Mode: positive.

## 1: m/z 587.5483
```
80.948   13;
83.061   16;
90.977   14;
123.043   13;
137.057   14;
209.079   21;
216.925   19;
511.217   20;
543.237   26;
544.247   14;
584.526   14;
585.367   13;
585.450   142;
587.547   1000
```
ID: Reads as inorganic or metal-containing ion. This scan alone may not settle the call. Confidence 0.78. It comes off at 11.2 min.

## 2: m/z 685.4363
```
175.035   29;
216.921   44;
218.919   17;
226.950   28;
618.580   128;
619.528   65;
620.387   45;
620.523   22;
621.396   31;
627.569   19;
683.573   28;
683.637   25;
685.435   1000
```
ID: The ion is C42H63NaO4P+. This ion alone may not settle the call. It comes off at 11.6 min.

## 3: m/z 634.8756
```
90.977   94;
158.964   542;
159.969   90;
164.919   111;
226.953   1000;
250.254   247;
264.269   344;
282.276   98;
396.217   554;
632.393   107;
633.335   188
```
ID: Reads as inorganic or metal-containing ion. This scan alone may not settle the call. Confidence 0.78. It comes off at 11.8 min.

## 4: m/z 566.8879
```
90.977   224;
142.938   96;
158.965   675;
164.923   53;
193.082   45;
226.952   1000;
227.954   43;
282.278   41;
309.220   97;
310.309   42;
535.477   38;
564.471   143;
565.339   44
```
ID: Reads as inorganic or metal-containing ion. Confidence 0.80. It comes off at 11.9 min.

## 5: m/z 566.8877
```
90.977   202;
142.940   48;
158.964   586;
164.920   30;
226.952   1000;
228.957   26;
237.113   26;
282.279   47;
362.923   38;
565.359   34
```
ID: Reads as inorganic or metal-containing ion. Confidence 0.80. It comes off at 11.9 min.

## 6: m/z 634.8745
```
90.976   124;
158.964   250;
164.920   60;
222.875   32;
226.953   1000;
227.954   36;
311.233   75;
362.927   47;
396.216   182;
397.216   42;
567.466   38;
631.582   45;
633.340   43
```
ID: Reads as inorganic or metal-containing ion. Confidence 0.80. It comes off at 12.0 min.

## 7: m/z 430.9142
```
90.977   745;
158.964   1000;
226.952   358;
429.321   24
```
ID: Probably not a sample metabolite as such: salt cluster ion, C6H6O12Na7+. Confidence 0.84. It comes off at 12.1 min.

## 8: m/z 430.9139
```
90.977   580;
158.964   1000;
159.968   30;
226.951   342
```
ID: Probably not a sample metabolite as such: salt cluster ion, C6H6O12Na7+. Confidence 0.84. It comes off at 12.1 min.

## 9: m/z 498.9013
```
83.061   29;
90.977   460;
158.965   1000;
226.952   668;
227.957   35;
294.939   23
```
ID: Probably not a sample metabolite as such: salt cluster ion, C7H3O10F6Na6+. Confidence 0.96. It comes off at 12.1 min.

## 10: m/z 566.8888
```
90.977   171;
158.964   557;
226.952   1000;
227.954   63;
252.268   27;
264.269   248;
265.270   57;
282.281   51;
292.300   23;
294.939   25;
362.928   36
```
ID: Reads as inorganic or metal-containing ion. Confidence 0.80. It comes off at 12.2 min.

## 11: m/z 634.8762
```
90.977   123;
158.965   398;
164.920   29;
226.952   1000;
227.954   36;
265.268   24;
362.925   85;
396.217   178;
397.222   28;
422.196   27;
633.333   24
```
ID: Reads as inorganic or metal-containing ion. Confidence 0.80. It comes off at 12.2 min.

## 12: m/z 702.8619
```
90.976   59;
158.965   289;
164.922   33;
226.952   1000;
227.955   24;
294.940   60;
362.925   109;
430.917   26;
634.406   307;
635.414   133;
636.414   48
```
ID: Probably not a sample metabolite as such: salt cluster ion, C7H14O21P2Na9+. This scan alone may not settle the call. Confidence 0.71. It comes off at 12.2 min.

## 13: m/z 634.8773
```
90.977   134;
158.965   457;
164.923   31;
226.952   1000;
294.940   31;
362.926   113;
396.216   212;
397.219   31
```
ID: Reads as inorganic or metal-containing ion. Confidence 0.80. It comes off at 12.2 min.

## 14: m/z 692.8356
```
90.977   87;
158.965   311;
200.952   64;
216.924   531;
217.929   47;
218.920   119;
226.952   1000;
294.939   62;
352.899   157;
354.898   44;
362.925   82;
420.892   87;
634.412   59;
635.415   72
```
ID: Reads as inorganic or metal-containing ion. Confidence 0.80. It comes off at 12.2 min.

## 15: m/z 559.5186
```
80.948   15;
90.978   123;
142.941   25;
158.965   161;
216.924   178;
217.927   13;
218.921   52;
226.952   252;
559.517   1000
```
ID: Reads as inorganic or metal-containing ion. Confidence 0.80. It comes off at 12.3 min.

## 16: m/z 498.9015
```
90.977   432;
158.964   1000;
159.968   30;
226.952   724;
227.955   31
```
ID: Probably not a sample metabolite as such: salt cluster ion, C7H3O10F6Na6+. Confidence 0.96. It comes off at 12.3 min.

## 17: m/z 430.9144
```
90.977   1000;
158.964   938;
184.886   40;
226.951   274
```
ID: Probably not a sample metabolite as such: salt cluster ion, C6H6O12Na7+. Confidence 0.84. It comes off at 12.4 min.

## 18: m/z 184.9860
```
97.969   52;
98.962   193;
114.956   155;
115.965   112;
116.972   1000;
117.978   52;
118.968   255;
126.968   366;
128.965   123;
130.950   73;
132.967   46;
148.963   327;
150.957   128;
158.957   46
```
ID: Reads as inorganic or metal-containing ion. Confidence 0.80. It comes off at 12.4 min.

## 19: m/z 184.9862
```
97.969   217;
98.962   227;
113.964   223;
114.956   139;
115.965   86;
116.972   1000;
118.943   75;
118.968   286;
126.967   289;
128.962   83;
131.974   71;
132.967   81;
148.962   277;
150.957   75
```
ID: Reads as inorganic or metal-containing ion. Confidence 0.80. It comes off at 12.4 min.

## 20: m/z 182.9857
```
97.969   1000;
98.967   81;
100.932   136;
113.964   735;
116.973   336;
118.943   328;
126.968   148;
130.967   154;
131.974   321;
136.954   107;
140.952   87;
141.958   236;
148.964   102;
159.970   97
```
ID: Reads as inorganic or metal-containing ion. Confidence 0.80. It comes off at 12.6 min.

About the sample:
Organism: Kyphosus
Acquired on: maXis
Method: polar C18, ESI positive, DDA, maXis HD
Gut section: midgut 4
Extract: 50% MeOH/H2O
Material: gut digesta
Study: Fishgut Samples from Kona June 2019
